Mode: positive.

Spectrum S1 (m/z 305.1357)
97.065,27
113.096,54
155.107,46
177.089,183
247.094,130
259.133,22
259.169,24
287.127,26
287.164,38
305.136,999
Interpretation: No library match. No confident formula. Fragments with one fitting formula: 155.107 C9H15O2+, 113.096 C7H13O+, 97.065 C6H9O+. Retention 390 s.

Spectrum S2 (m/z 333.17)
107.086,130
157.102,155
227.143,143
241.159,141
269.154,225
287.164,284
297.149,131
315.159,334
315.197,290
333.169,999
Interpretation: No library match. No confident formula. Fragments with one fitting formula: 107.086 C8H11+. Retention 391 s.

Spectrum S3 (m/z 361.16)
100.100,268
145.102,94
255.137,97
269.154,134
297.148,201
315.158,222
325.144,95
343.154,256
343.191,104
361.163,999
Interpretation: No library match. No confident formula. Retention 395 s.

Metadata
Source given for the study: environmental samples
MS platform: Q Exactive
Method: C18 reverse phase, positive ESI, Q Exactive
Material: seawater dissolved organic matter
Extract: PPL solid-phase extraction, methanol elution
Latitude and longitude as deposited: 34.85 N, 121.41 W
Data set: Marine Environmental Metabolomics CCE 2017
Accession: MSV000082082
